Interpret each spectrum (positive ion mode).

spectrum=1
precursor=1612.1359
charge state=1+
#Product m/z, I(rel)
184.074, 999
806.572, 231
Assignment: Probably PC 38:6, C46H80NO8P, as [2M+H]+. This ion alone may not settle the call. Estimated probability 0.88. Observed at 524 s. Collision energy 25.
Annotated peaks: 184.074 C5H15NO4P+

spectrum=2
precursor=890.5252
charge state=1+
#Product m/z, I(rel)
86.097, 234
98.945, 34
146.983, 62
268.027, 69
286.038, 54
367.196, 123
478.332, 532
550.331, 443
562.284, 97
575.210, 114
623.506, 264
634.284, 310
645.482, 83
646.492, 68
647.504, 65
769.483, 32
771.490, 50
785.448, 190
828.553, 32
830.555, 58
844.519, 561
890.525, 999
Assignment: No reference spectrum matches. No confident formula. Fragments with one fitting formula: 86.097 C5H12N+. Observed at 520 s. Collision energy 25.

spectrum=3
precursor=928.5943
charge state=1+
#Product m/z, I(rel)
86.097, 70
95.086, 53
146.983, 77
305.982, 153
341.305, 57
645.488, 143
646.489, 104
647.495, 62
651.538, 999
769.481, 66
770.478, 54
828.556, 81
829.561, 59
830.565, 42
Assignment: A weak lead: PI 40:6, C49H83O13P, [M+NH4]+. Estimated probability 0.67. Observed at 524 s. Collision energy 25.
Annotated peaks: 647.495 C39H67O7+; 645.488 C36H70O7P+; 95.086 C7H11+

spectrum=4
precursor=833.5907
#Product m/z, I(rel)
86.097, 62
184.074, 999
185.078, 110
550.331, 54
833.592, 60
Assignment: Lipid PC 40:7 (C48H82NO8P, [M+H]+); chains and positions are not fixed. The selected precursor is its M+1 isotope peak. Estimated probability 0.93. Observed at 523 s. Collision energy 25.

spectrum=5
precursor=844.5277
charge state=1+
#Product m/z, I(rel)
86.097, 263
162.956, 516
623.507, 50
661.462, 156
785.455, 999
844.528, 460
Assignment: Composition C46H80KNO8P+; not identified further. This ion alone may not settle the call. Observed at 520 s. Collision energy 25.

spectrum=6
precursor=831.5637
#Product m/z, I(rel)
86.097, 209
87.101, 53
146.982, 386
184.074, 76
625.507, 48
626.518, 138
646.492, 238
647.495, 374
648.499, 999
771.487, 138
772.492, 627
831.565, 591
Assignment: Best ion formula, uncertain: C45H81N2NaO8P+. This ion alone may not settle the call. Estimated probability 0.62. Observed at 520 s. Collision energy 25.
Annotated peaks: 831.565 C45H81N2NaO8P+ precursor; 772.492 C42H72NNaO8P+ (C3H9N lost); 146.982 C2H5NaO4P+; 86.097 C5H12N+

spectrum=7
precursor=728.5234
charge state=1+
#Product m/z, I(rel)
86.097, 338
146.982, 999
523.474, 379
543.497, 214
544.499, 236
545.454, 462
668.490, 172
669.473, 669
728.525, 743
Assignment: Best ion formula, uncertain: C38H76NNaO8P+. This scan alone may not settle the call. Estimated probability 0.85. Observed at 531 s. Collision energy 25.
Annotated peaks: 728.525 C38H76NNaO8P+ precursor; 544.499 C32H66NO5+ (C6H10NaO3P lost); 146.982 C2H5NaO4P+; 86.097 C5H12N+

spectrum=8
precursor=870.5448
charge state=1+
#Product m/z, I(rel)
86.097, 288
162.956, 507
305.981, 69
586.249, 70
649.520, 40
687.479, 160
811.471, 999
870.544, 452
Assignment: Composition C48H82KNO8P+; not identified further. This ion alone may not settle the call. Observed at 529 s. Collision energy 25.

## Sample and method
Organism: Mus musculus
Mass spectrometer: Thermo Q Exactive Plus Orbitrap
Study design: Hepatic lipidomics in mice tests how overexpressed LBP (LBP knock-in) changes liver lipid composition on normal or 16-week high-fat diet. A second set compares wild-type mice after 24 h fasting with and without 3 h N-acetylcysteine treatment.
Sample: material: liver; method: positive mode, reversed phase C18; treatment: high-fat diet; genotype: LBP overexpression knock-in (LBP KI/KI); time: 16 weeks
Title: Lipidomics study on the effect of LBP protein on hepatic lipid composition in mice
